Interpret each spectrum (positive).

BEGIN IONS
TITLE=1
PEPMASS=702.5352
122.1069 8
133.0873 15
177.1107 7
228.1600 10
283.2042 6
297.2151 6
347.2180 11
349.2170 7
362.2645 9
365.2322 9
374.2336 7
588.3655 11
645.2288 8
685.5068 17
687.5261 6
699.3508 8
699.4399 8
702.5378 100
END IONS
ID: Best ion formula, uncertain: C35H76NO12+. This scan alone may not settle the call. RT 401 s.

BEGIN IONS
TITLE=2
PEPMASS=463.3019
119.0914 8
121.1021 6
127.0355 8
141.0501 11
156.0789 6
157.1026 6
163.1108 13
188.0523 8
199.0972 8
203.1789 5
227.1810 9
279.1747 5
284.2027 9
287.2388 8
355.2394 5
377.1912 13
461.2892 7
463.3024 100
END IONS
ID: Best ion formula, uncertain: C25H44NaO6+. This scan alone may not settle the call. RT 377 s.

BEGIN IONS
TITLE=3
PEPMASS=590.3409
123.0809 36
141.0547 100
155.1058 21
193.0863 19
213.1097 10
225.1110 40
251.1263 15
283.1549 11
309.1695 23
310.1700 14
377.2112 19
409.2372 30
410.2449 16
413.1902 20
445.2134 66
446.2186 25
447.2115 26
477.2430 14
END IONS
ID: Small ions: 123.0809 C8H11O+. Formula: undetermined. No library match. RT 362 s.

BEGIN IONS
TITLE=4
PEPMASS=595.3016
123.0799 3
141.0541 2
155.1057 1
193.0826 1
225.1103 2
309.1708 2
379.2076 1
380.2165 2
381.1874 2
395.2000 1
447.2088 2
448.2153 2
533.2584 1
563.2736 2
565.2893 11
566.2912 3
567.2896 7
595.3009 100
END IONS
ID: Precursor loses CH2O to 565.2893, CH4O to 563.2736. Formula: undetermined. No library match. RT 362 s.

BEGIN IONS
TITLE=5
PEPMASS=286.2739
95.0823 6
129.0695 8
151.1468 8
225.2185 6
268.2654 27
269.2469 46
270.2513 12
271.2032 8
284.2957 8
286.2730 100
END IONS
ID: Precursor loses NH3 to 269.2469. Formula: undetermined. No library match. RT 371 s.

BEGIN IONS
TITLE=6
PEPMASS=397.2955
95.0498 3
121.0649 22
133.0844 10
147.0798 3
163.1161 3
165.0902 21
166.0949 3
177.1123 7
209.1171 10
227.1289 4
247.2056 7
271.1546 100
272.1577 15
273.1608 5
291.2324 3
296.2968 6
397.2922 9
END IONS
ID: [M+H]+ of C23H40O5; a weak lead is CCCCCCC(C)(C)c1ccc(OCCOCCOCCOCCO)cc1 or something close to it. RT 385 s.
Peak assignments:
- 397.2922 C23H41O5+ (precursor)
- 271.1546 C14H23O5+ loss of C9H18
- 247.2056 C17H27O+ loss of C6H14O4
- 209.1171 C12H17O3+ loss of C11H24O2
- 165.0902 C10H13O2+
- 121.0649 C8H9O+
Chance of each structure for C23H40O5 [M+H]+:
- CCCCCCC(C)(C)c1ccc(OCCOCCOCCOCCO)cc1, p=0.38
- CCCC(C)(CC(C)C)c1ccc(OCCOCCOCCOCCO)cc1, p=0.05
- CCC(C)CCC(CC)c1ccc(OCCOCCOCCOCCO)cc1, p=0.04
- other, p=0.53

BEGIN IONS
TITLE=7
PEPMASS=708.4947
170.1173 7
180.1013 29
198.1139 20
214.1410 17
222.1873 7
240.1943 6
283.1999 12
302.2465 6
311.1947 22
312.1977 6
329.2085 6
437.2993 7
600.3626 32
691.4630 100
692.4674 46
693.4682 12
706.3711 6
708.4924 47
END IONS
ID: Ion C37H66N5O8+, likely [M+NH4]+ of C37H62N4O8; structure open. This ion alone may not settle the call. RT 403 s.
Peak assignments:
- 708.4924 C37H66N5O8+ (precursor)
- 691.4630 C37H63N4O8+ loss of NH3
- 329.2085 C16H29N2O5+
- 302.2465 C20H32NO+
- 198.1139 C13H14N2+•
- 180.1013 C10H14NO2+
- 170.1173 C9H16NO2+

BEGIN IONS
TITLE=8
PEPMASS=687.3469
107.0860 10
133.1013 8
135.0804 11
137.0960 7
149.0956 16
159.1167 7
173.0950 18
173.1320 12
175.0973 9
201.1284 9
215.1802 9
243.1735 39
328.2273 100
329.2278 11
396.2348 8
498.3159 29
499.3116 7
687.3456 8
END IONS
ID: Small ions: 173.1320 C13H17+, 159.1167 C12H15+, 133.1013 C10H13+, 107.0860 C8H11+. Formula: undetermined. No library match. RT 368 s.

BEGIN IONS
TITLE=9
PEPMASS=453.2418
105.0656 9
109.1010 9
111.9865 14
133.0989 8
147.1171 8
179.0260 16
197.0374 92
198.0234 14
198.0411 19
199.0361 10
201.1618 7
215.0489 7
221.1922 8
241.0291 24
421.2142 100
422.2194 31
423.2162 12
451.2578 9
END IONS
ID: Precursor loses CH4O to 421.2142. Small ions: 147.1171 C11H15+, 109.1010 C8H13+, 105.0656 C3H9N2O2+. Formula: undetermined. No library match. RT 320 s.

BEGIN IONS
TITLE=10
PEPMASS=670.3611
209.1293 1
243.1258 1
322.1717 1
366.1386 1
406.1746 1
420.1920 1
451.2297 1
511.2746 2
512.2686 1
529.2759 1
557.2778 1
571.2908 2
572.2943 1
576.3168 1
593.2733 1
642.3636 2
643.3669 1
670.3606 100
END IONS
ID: Best ion formula, uncertain: C38H48N5O6+. RT 323 s.
Peak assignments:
- 670.3606 C38H48N5O6+ (precursor)
- 642.3636 C37H48N5O5+ loss of CO
- 593.2733 C35H37N4O5+ loss of C3H11NO
- 576.3168 C32H42N5O5+ loss of C6H6O
- 572.2943 C37H38N3O3+ loss of CH10N2O3
- 571.2908 C33H39N4O5+ loss of C5H9NO
- 511.2746 C36H35N2O+ loss of C2H13N3O5
- 420.1920 C24H26N3O4+
- 366.1386 C15H20N5O6+
- 322.1717 C11H24N5O6+
- 243.1258 C15H17NO2+•
- 209.1293 C11H17N2O2+

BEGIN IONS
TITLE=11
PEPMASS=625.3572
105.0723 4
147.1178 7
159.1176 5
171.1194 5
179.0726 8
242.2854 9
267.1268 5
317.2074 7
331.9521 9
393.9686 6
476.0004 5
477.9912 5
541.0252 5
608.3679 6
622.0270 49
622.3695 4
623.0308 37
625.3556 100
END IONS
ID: Small ions: 159.1176 C12H15+, 147.1178 C11H15+. Formula: undetermined. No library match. RT 350 s.

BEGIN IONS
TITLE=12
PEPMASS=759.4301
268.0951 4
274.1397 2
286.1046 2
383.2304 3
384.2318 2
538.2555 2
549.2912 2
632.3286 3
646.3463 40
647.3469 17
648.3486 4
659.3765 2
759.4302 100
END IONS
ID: [M+Na]+ of C41H60N4O8; a weak lead is hantupeptin A, C#CCCCC1OC(=O)C(C(C)C)N(C)C(=O)C2CCCN2C(=O)C(Cc2ccccc2)OC(=O)C(C(C)CC)N(C)C(=O)C(C(C)C)NC(=O)C1C or something close to it. RT 389 s.
Chance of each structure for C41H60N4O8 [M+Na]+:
- hantupeptin A, C#CCCCC1OC(=O)C(C(C)C)N(C)C(=O)C2CCCN2C(=O)C(Cc2ccccc2)OC(=O)C(C(C)CC)N(C)C(=O)C(C(C)C)NC(=O)C1C, p=0.35
- Tiahuramide A, C#CCCCC1OC(=O)C(C(C)CC)N(C)C(=O)C2CCCN2C(=O)C(Cc2ccccc2)OC(=O)C(C(C)C)N(C)C(=O)C(C(C)C)N=C(O)C1C, p=0.08
- other, p=0.57

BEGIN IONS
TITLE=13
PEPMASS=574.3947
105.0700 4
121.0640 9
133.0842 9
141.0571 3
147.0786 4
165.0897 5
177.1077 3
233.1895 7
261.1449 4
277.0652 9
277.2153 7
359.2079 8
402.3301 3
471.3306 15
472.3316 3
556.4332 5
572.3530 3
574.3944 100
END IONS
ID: Small ions: 105.0700 C8H9+. Formula: undetermined. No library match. RT 390 s.

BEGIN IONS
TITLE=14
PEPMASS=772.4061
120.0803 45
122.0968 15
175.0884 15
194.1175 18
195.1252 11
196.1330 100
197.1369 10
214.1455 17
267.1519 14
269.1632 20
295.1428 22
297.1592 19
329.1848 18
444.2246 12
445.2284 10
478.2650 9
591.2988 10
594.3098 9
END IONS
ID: Small ions: 122.0968 C8H12N+, 120.0803 C8H10N+. Often a marker: 120.0803 (phenylalanine immonium); isomers are possible. Formula: undetermined. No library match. RT 398 s.

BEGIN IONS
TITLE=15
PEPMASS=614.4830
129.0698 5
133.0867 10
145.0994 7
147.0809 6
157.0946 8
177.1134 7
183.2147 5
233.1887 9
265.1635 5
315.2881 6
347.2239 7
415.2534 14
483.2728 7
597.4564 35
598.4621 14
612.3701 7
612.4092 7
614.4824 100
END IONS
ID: Ion C31H68NO10+, likely [M+NH4]+ of C31H64O10; structure open. Class: Organooxygen compounds. This scan alone may not settle the call. RT 402 s.
Peak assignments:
- 614.4824 C31H68NO10+ (precursor)
- 597.4564 C31H65O10+ loss of NH3
- 415.2534 C18H39O10+ loss of C13H29N
- 315.2881 C19H39O3+
- 265.1635 C12H25O6+
- 233.1887 C16H25O+
- 147.0809 C10H11O+
- 133.0867 C6H13O3+
- 129.0698 C10H9+
Chance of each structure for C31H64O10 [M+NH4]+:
- CCCCCCCCCCCCCOCCOCCOCCOCCOCCOCCOCCOCCOCCO, p=0.30
- CC(C)CCCCCCCCCCOCCOCCOCCOCCOCCOCCOCCOCCOCCO, p=0.06
- CCCCCCCCCCC(C)COCCOCCOCCOCCOCCOCCOCCOCCOCCO, p=0.04
- other, p=0.60

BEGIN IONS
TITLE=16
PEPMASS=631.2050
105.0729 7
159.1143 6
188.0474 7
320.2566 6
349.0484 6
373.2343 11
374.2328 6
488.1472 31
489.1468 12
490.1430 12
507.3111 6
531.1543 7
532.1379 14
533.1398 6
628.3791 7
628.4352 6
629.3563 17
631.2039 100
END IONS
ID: Ion C28H40N4NaO5S3+, likely [M+Na]+ of C28H40N4O5S3; structure open. This ion alone may not settle the call. RT 363 s.
Peak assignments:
- 631.2039 C28H40N4NaO5S3+ (precursor)
- 105.0729 C5H13S+

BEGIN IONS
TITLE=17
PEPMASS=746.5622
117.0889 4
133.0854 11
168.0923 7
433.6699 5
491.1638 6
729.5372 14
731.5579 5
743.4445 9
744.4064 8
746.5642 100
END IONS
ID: Best ion formula, uncertain: C37H80NO13+. RT 398 s.

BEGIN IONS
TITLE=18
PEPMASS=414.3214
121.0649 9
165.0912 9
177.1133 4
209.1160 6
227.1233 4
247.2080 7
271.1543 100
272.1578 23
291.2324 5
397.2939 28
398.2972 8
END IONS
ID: [M+NH4]+ of C23H40O5; a weak lead is CCCCCCC(C)(C)c1ccc(OCCOCCOCCOCCO)cc1 or something close to it. RT 380 s.
Peak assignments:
- 397.2939 C23H41O5+ loss of NH3
- 271.1543 C14H23O5+ loss of C9H21N
- 209.1160 C12H17O3+
- 165.0912 C10H13O2+
- 121.0649 C8H9O+
Chance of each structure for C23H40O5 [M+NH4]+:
- CCCCCCC(C)(C)c1ccc(OCCOCCOCCOCCO)cc1, p=0.41
- other, p=0.59

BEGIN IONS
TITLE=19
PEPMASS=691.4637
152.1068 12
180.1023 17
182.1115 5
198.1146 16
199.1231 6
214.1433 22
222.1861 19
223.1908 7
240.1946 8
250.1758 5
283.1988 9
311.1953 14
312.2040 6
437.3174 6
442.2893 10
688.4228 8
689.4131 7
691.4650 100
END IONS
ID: Ion C37H63N4O8+, likely [M+H]+ of C37H62N4O8; structure open. This scan alone may not settle the call. RT 403 s.
Peak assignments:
- 691.4650 C37H63N4O8+ (precursor)
- 442.2893 C22H40N3O6+
- 437.3174 C28H41N2O2+
- 312.2040 C16H28N2O4+•
- 311.1953 C16H27N2O4+
- 283.1988 C10H27N4O5+
- 250.1758 C10H24N3O4+
- 240.1946 C14H26NO2+
- 222.1861 C14H24NO+
- 214.1433 C11H20NO3+
- 199.1231 C13H15N2+
- 198.1146 C13H14N2+•
- 180.1023 C10H14NO2+
- 152.1068 C9H14NO+

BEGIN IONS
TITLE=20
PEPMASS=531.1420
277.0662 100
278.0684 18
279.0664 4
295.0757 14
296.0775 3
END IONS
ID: [2M+Na]+ of C16H14OS, probably 2-Isopropylthioxanthone, CC(C)c1ccc2sc3ccccc3c(=O)c2c1. This ion alone may not settle the call. RT 390 s.

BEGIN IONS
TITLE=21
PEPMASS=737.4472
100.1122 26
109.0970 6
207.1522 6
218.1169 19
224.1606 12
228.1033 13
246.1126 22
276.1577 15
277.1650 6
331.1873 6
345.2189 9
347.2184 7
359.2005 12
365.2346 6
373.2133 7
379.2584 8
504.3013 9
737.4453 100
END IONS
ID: Best ion formula, uncertain: C41H61N4O8+. RT 388 s.
Peak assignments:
- 737.4453 C41H61N4O8+ (precursor)
- 504.3013 C31H40N2O4+•
- 379.2584 C21H35N2O4+
- 373.2133 C21H29N2O4+
- 359.2005 C25H27O2+
- 347.2184 C16H31N2O6+
- 331.1873 C15H27N2O6+
- 246.1126 C14H16NO3+
- 228.1033 C14H14NO2+
- 224.1606 C8H22N3O4+
- 218.1169 C13H16NO2+
- 100.1122 C6H14N+
Chance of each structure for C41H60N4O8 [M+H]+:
- hantupeptin A, C#CCCCC1OC(=O)C(C(C)C)N(C)C(=O)C2CCCN2C(=O)C(Cc2ccccc2)OC(=O)C(C(C)CC)N(C)C(=O)C(C(C)C)NC(=O)C1C, p=0.38
- Tiahuramide A, C#CCCCC1OC(=O)C(C(C)CC)N(C)C(=O)C2CCCN2C(=O)C(Cc2ccccc2)OC(=O)C(C(C)C)N(C)C(=O)C(C(C)C)N=C(O)C1C, p=0.06
- other, p=0.56

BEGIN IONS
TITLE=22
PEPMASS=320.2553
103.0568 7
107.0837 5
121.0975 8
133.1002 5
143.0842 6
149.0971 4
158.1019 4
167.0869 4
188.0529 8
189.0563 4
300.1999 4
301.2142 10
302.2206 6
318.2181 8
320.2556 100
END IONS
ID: Best ion formula, uncertain: C18H35NNaO2+. This ion alone may not settle the call. RT 351 s.

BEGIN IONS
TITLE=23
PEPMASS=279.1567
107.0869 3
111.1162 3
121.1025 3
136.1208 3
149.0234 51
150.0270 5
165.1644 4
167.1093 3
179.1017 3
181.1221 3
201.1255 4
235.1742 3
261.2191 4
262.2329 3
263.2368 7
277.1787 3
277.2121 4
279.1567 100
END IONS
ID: Best ion formula, uncertain: C14H24NaO4+. RT 362 s.

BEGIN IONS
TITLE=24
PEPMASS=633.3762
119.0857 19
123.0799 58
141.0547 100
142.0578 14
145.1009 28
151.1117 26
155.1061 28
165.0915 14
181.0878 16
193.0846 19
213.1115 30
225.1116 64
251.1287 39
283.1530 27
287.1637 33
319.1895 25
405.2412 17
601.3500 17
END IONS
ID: Precursor loses CH4O to 601.3500. Small ions: 145.1009 C11H13+, 119.0857 C9H11+. Formula: undetermined. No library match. RT 396 s.

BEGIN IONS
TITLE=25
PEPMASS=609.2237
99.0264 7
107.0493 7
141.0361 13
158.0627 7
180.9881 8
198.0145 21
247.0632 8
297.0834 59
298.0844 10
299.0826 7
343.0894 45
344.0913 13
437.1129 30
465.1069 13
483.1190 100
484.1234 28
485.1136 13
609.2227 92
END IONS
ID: [M+H]+ of C28H40N4O5S3; a weak lead is CCCCCCCC(=O)SCCC=CC1CC(=O)NCc2nc(cs2)C2=NC(CS2)C(=O)NC(C(C)C)C(=O)O1 or something close to it. RT 361 s.
Peak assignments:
- 609.2227 C28H41N4O5S3+ (precursor)
- 483.1190 C20H27N4O4S3+ loss of C8H14O
- 465.1069 C20H25N4O3S3+ loss of C8H16O2
- 437.1129 C19H25N4O2S3+ loss of C9H16O3
- 343.0894 C13H19N4O3S2+
- 158.0627 C7H12NOS+
- 141.0361 C7H9OS+
- 107.0493 C7H7O+
- 99.0264 C5H7S+
Chance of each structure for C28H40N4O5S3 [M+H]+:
- CCCCCCCC(=O)SCCC=CC1CC(=O)NCc2nc(cs2)C2=NC(CS2)C(=O)NC(C(C)C)C(=O)O1, p=0.31
- CCCCCCCC(=O)SCC=CC1CC(=O)NCc2nc(cs2)C2=NC(C)(CS2)C(=O)NC(C(C)C)C(=O)O1, p=0.05
- other, p=0.64

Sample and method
Species: Cyanobacteria
Mass spectrometer: maXis
Study: Cyanobacteria Plate 32 33 34
MassIVE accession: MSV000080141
